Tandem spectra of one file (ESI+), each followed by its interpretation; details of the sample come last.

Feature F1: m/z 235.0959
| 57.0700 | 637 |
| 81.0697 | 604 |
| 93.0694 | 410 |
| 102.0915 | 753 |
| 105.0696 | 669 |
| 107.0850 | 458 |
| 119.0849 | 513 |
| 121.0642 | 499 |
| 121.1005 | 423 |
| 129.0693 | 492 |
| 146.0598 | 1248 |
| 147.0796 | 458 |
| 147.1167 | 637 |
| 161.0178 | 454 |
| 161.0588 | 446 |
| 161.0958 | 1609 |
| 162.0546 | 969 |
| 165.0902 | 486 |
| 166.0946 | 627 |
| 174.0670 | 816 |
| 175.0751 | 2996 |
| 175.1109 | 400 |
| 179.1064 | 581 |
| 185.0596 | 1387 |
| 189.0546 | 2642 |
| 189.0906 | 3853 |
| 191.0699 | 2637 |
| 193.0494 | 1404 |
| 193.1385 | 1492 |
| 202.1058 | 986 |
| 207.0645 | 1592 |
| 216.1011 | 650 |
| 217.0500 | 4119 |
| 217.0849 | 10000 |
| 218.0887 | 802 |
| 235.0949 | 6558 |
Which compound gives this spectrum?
Ion C13H15O4+, likely [M+H]+ of C13H14O4; structure open. (p = 0.81). Eluted at 2.4 min.
Annotated peaks: 235.0949 C13H15O4+ precursor | 217.0849 C13H13O3+ loss of H2O | 207.0645 C11H11O4+ loss of C2H4 | 193.0494 C10H9O4+ loss of C3H6 | 191.0699 C11H11O3+ loss of C2H4O | 189.0906 C12H13O2+ loss of CH2O2 | 189.0546 C11H9O3+ loss of C2H6O | 185.0596 C12H9O2+ loss of CH6O2 | 179.1064 C11H15O2+ loss of C2O2 | 175.0751 C11H11O2+ loss of C2H4O2 | 165.0902 C10H13O2+ loss of C3H2O2 | 161.0958 C11H13O+ loss of C2H2O3 | 161.0588 C10H9O2+ loss of C3H6O2 | 147.1167 C11H15+ loss of C2O4 | 147.0796 C10H11O+ loss of C3H4O3 | 129.0693 C10H9+ | 121.1005 C9H13+ | 121.0642 C8H9O+ | 119.0849 C9H11+ | 107.0850 C8H11+ | 105.0696 C8H9+ | 93.0694 C7H9+ | 81.0697 C6H9+ | 57.0700 C4H9+

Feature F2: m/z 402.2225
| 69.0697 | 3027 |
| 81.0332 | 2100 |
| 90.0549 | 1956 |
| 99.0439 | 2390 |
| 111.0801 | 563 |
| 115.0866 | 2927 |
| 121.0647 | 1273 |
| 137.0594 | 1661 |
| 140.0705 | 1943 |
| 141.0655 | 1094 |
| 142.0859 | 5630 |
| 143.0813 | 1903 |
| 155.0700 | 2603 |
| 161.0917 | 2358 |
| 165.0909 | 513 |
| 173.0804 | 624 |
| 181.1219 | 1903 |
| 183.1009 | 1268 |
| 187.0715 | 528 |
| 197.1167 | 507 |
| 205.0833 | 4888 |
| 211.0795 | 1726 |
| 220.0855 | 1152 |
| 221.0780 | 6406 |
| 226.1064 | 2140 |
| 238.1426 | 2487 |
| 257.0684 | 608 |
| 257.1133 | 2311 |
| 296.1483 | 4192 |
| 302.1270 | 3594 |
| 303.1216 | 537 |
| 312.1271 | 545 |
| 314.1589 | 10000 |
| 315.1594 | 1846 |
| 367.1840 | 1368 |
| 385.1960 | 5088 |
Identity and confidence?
Tentative composition C18H32N3O7+. (p = 0.90). Eluted at 2.4 min.
Annotated peaks: 385.1960 C18H29N2O7+ loss of NH3 | 314.1589 C15H24NO6+ loss of C3H8N2O | 296.1483 C15H22NO5+ | 257.1133 C11H17N2O5+ | 238.1426 C13H20NO3+ | 226.1064 C11H16NO4+ | 221.0780 C10H11N3O3+• | 220.0855 C14H10N3+ | 205.0833 C10H11N3O2+• | 197.1167 C11H17O3+ | 187.0715 C7H11N2O4+ | 183.1009 C10H15O3+ | 181.1219 C11H17O2+ | 173.0804 C8H13O4+ | 165.0909 C10H13O2+ | 161.0917 C6H13N2O3+ | 155.0700 C8H11O3+ | 143.0813 C6H11N2O2+ | 142.0859 C7H12NO2+ | 141.0655 C6H9N2O2+ | 140.0705 C7H10NO2+ | 137.0594 C8H9O2+ | 121.0647 C8H9O+ | 115.0866 C5H11N2O+ | 111.0801 C7H11O+ | 99.0439 C5H7O2+ | 90.0549 C3H8NO2+ | 81.0332 C5H5O+ | 69.0697 C5H9+

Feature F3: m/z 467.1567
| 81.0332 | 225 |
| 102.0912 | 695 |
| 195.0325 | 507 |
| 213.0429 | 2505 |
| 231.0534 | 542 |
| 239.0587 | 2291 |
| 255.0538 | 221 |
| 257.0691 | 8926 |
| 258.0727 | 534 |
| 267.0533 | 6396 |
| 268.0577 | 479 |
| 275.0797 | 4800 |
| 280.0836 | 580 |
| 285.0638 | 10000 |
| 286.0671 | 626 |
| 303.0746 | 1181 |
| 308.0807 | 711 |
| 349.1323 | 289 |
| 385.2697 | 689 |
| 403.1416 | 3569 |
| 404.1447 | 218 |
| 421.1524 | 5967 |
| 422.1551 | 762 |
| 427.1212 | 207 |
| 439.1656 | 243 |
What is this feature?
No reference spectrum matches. No formula scored well. Precursor loses CH2O2 to 421.1524, CH2O2 + H2O to 403.1416. By mass alone: 102.0912 C5H12NO+. Eluted at 2.5 min.

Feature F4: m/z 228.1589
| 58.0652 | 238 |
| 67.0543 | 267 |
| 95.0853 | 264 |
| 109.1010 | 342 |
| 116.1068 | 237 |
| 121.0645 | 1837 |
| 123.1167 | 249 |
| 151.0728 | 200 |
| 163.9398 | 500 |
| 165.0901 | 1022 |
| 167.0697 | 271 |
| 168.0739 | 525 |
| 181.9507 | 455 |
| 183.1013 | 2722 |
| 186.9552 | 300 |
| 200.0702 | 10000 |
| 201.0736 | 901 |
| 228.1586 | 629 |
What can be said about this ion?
Ion C12H22NO3+, likely [M+NH4]+ of C12H18O3; structure open. Eluted at 2.4 min.

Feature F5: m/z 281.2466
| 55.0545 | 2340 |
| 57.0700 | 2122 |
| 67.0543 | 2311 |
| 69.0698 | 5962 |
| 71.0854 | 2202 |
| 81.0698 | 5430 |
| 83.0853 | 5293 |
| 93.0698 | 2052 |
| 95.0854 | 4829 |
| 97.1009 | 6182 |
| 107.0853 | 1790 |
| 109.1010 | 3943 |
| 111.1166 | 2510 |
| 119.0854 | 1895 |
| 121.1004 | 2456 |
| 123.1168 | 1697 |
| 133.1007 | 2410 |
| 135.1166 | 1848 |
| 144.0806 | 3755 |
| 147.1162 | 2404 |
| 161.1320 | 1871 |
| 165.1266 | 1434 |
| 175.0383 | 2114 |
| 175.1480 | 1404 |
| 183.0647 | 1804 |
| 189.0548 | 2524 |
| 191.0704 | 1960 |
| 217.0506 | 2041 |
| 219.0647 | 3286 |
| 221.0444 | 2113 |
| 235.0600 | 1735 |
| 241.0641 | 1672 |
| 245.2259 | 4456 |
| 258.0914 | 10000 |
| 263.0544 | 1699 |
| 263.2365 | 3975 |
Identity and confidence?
The ion is C18H33O2+. (p = 1.00). Eluted at 2.3 min.
Annotated peaks: 263.2365 C18H31O+ loss of H2O | 245.2259 C18H29+ loss of 2 H2O | 165.1266 C11H17O+ | 147.1162 C11H15+ | 135.1166 C10H15+ | 133.1007 C10H13+ | 123.1168 C9H15+ | 121.1004 C9H13+ | 119.0854 C9H11+ | 111.1166 C8H15+ | 109.1010 C8H13+ | 107.0853 C8H11+ | 97.1009 C7H13+ | 95.0854 C7H11+ | 93.0698 C7H9+ | 83.0853 C6H11+ | 81.0698 C6H9+ | 71.0854 C5H11+ | 69.0698 C5H9+ | 67.0543 C5H7+ | 57.0700 C4H9+ | 55.0545 C4H7+

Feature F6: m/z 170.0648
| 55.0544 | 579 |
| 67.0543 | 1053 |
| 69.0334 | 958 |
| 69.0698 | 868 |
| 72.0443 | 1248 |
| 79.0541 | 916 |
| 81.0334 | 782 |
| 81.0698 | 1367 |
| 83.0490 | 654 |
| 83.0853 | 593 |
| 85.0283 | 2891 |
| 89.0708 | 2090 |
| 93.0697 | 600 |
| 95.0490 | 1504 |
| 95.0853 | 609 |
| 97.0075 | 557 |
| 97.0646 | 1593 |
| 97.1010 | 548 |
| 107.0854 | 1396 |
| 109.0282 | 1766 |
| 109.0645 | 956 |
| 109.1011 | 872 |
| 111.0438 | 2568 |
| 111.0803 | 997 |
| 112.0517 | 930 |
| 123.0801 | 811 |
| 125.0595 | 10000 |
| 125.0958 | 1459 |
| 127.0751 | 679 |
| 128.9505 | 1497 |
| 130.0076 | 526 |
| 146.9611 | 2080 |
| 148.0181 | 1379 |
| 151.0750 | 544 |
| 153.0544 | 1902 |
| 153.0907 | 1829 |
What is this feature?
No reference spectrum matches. No formula scored well. By mass alone: 123.0801 C8H11O+, 111.0803 C7H11O+, 109.0645 C7H9O+, 107.0854 C8H11+, 97.0646 C6H9O+, 95.0853 C7H11+, 95.0490 C6H7O+, 93.0697 C7H9+, 83.0853 C6H11+, 83.0490 C5H7O+, 81.0698 C6H9+, 81.0334 C5H5O+, 79.0541 C6H7+, 72.0443 C3H6NO+, 69.0698 C5H9+, 69.0334 C4H5O+, 67.0543 C5H7+, 55.0544 C4H7+. Eluted at 2.4 min.

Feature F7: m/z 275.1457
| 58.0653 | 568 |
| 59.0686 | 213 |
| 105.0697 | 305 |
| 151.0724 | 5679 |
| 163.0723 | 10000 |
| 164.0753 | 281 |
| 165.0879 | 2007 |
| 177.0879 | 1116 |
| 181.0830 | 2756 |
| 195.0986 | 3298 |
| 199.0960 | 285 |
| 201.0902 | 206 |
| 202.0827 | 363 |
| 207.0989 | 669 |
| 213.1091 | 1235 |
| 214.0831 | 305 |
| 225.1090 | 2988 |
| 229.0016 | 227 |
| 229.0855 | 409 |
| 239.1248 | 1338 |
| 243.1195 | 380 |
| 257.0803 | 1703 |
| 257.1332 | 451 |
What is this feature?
Tentative composition C9H19N6O4+. (p = 0.61). Eluted at 2.4 min.
Annotated peaks: 239.1248 C9H15N6O2+ loss of 2 H2O | 225.1090 C8H13N6O2+ loss of CH6O2 | 213.1091 C7H13N6O2+ loss of C2H6O2 | 207.0989 C8H11N6O+ loss of CH8O3 | 195.0986 C7H11N6O+ loss of C2H8O3 | 181.0830 C6H9N6O+ loss of C3H10O3 | 177.0879 C7H9N6+ loss of C2H10O4 | 165.0879 C6H9N6+ | 163.0723 C6H7N6+ | 58.0653 C3H8N+
Chance of each structure for C9H18N6O4 [M+H]+: COCN(CO)c1nc(N)nc(N(CO)COC)n1 (in silico): 0.09 | COCN(COC)c1nc(N)nc(N(CO)CO)n1: 0.07 | COCNc1nc(NCOC)nc(N(CO)CO)n1: 0.04 | something else: 0.80

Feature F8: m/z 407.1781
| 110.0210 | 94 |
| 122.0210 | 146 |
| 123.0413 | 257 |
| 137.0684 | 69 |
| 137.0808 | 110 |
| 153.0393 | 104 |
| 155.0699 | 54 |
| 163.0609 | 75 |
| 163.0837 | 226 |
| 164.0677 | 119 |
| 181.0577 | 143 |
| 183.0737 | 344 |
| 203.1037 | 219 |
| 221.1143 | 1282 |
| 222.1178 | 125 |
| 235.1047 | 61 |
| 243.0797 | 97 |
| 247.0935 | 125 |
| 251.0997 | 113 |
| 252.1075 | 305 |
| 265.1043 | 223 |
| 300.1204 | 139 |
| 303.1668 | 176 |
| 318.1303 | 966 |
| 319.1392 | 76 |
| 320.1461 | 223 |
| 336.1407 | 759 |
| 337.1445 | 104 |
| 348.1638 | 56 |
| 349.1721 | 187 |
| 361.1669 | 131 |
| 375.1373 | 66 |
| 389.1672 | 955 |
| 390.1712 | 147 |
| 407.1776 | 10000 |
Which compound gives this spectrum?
Tentative composition C18H28N2NaO7+. This ion alone may not settle the call. (p = 0.56). Eluted at 2.5 min.
Annotated peaks: 407.1776 C18H28N2NaO7+ precursor | 389.1672 C18H26N2NaO6+ loss of H2O | 349.1721 C16H26N2NaO5+ loss of C2H2O2 | 336.1407 C15H23NNaO6+ loss of C3H5NO | 320.1461 C15H23NNaO5+ loss of C3H5NO2 | 318.1303 C15H21NNaO5+ loss of C3H7NO2 | 303.1668 C15H24N2NaO3+ | 300.1204 C15H19NNaO4+ | 265.1043 C12H18NaO5+ | 252.1075 C9H18NO7+ | 251.0997 C10H16N2NaO4+ | 247.0935 C12H16NaO4+ | 235.1047 C10H16N2NaO3+ | 221.1143 C11H18NaO3+ | 203.1037 C11H16NaO2+ | 183.0737 C6H12N2NaO3+ | 181.0577 C6H10N2NaO3+ | 164.0677 C7H11NNaO2+ | 163.0837 C7H12N2NaO+ | 155.0699 C8H11O3+ | 153.0393 C4H9O6+ | 137.0808 C5H13O4+ | 137.0684 C5H10N2NaO+ | 123.0413 C5H8NaO2+ | 122.0210 C4H5NNaO2+ | 110.0210 C3H5NNaO2+

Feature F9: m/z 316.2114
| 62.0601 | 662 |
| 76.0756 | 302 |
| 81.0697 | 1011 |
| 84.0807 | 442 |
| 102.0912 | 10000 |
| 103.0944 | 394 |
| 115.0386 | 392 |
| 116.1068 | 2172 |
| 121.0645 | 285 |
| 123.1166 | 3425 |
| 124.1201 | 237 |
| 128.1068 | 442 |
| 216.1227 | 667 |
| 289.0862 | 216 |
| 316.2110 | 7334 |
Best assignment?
Tentatively COC(=O)CCC(=O)OCCN1C(C)(C)CC(O)CC1(C)C or a related isomer (C16H29NO5, [M+H]+). (p = 0.52). Eluted at 2.4 min.
Annotated peaks: 316.2110 C16H30NO5+ precursor | 216.1227 C10H18NO4+ | 128.1068 C7H14NO+ | 123.1166 C9H15+ | 116.1068 C6H14NO+ | 102.0912 C5H12NO+ | 84.0807 C5H10N+ | 81.0697 C6H9+ | 62.0601 C2H8NO+
Chance of each structure for C16H29NO5 [M+H]+: COC(=O)CCC(=O)OCCN1C(C)(C)CC(O)CC1(C)C: 0.21 | C=C(CC(=O)OC)OOCCN1C(C)(C)CC(O)CC1(C)C: 0.06 | COC(=O)CCC(=O)OCCN1C(C)(C)CCC(O)C1(C)C: 0.05 | COC(=O)CCC(=O)OC1CC(C)(C)N(CCO)C(C)(C)C1 (in silico): 0.03 | something else: 0.65

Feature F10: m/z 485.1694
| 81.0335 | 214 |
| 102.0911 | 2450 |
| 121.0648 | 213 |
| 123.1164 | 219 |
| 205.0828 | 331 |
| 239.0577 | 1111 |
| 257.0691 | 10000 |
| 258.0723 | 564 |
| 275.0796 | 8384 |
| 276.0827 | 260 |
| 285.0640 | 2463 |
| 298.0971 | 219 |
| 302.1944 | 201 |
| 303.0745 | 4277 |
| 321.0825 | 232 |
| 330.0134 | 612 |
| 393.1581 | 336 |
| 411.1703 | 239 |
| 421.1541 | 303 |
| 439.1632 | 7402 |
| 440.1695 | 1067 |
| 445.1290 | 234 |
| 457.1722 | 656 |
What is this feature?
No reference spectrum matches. Candidate ion formulas, none certain: C20H29N4O8S+, score 0.18. Precursor loses CH2O2 to 439.1632. By mass alone: 102.0911 C5H12NO+. Eluted at 2.4 min.

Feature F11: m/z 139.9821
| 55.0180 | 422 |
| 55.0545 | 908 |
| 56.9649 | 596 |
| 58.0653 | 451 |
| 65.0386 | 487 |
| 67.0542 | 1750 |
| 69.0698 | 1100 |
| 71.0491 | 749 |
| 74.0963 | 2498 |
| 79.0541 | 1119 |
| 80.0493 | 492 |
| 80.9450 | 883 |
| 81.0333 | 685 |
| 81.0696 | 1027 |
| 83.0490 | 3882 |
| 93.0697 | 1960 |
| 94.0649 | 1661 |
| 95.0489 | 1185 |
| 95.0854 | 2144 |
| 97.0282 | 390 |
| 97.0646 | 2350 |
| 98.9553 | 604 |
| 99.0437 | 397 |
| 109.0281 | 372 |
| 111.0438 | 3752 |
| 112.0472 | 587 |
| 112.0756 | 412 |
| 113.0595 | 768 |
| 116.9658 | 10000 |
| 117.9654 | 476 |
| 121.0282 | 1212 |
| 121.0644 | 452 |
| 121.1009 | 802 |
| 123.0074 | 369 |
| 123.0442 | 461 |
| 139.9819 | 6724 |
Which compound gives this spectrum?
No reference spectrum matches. No formula scored well. Eluted at 2.4 min.

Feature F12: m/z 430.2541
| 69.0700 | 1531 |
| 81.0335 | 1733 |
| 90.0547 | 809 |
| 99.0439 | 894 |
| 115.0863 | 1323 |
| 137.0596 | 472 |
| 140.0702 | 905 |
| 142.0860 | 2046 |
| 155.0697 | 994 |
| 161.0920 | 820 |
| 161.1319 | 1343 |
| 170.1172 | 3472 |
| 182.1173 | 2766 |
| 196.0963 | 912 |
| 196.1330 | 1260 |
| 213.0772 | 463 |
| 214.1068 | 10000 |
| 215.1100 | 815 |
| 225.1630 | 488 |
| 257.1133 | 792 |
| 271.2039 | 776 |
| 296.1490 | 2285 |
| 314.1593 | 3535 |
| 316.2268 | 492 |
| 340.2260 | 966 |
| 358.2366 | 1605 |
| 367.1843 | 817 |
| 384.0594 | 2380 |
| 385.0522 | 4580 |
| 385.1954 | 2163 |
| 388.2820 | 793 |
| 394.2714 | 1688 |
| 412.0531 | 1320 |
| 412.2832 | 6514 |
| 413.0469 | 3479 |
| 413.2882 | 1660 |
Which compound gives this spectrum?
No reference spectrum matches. No formula scored well. Precursor loses C2H7N to 385.1954. By mass alone: 170.1172 C9H16NO2+, 161.1319 C12H17+, 161.0920 C6H13N2O3+, 155.0697 C8H11O3+, 142.0860 C7H12NO2+, 140.0702 C7H10NO2+, 115.0863 C5H11N2O+, 99.0439 C5H7O2+, 90.0547 C3H8NO2+, 81.0335 C5H5O+, 69.0700 C5H9+. Eluted at 2.4 min.

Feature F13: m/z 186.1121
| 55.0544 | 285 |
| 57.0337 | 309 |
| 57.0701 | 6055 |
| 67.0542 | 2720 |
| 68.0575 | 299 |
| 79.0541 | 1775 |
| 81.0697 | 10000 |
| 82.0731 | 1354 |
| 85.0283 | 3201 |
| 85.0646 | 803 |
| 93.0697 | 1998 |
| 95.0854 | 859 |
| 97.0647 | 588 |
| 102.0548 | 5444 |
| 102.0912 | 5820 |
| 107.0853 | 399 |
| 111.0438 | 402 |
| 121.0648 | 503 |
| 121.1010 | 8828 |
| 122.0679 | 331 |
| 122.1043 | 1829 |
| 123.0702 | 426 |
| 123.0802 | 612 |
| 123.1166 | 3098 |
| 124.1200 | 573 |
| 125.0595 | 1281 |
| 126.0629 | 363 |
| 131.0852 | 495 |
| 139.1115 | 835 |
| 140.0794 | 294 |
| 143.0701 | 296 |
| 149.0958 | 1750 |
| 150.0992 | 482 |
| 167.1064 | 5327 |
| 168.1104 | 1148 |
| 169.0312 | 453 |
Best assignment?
Ion C9H16NO3+, likely [M+H]+ of C9H15NO3; structure open. This scan alone may not settle the call. (p = 0.77). Eluted at 2.4 min.
Annotated peaks: 125.0595 C7H9O2+ loss of C2H7NO | 123.0802 C8H11O+ loss of CH5NO2 | 121.0648 C8H9O+ loss of CH7NO2 | 111.0438 C6H7O2+ loss of C3H9NO | 102.0912 C5H12NO+ loss of C4H4O2 | 102.0548 C4H8NO2+ loss of C5H8O | 97.0647 C6H9O+ loss of C3H7NO2 | 95.0854 C7H11+ loss of C2H5NO3 | 93.0697 C7H9+ loss of C2H7NO3 | 85.0646 C5H9O+ | 85.0283 C4H5O2+ | 81.0697 C6H9+ | 79.0541 C6H7+ | 67.0542 C5H7+ | 57.0701 C4H9+
Chance of each structure for C9H15NO3 [M+H]+: CC(=O)CC(=O)NC(=O)CC(C)C (in silico): 0.06 | 2-methyl-N-(3-oxobutanoyl)butanamide, CCC(C)C(=O)NC(=O)CC(C)=O: 0.05 | N-(3-oxobutanoyl)pentanamide, CCCCC(=O)NC(=O)CC(C)=O: 0.04 | something else: 0.85

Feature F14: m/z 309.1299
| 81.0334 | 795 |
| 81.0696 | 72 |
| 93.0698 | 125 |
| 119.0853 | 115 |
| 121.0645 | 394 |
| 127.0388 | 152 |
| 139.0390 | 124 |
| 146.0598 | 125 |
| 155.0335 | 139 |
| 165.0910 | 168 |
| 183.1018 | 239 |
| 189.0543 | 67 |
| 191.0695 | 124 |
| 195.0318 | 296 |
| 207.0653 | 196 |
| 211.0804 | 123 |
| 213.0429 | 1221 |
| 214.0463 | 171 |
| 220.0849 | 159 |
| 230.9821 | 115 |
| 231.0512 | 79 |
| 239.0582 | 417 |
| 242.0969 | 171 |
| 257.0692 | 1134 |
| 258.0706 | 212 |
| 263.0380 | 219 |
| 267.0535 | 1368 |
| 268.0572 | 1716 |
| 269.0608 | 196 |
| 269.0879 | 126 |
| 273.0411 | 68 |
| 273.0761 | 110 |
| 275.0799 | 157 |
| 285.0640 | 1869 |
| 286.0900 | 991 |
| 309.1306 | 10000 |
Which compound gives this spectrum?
The ion is C14H22NaO6+. This scan alone may not settle the call. Eluted at 2.4 min.

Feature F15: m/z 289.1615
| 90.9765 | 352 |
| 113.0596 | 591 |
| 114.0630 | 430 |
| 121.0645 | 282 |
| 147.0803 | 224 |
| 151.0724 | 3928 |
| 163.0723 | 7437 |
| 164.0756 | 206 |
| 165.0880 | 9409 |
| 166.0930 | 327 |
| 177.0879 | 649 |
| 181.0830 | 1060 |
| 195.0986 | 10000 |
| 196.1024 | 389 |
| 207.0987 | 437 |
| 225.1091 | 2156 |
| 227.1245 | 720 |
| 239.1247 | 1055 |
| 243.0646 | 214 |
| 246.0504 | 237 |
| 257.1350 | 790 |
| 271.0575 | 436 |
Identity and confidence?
Tentatively COCNc1nc(NCOC)nc(N(CO)COC)n1 or a related isomer (C10H20N6O4, [M+H]+). Eluted at 2.4 min.

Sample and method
Organism or sample type: Alternaria
Acquired on: Q Exactive
Sample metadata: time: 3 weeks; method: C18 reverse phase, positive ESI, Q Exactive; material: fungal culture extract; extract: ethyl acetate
Title: Chemical and Genetic Fungal Diversity
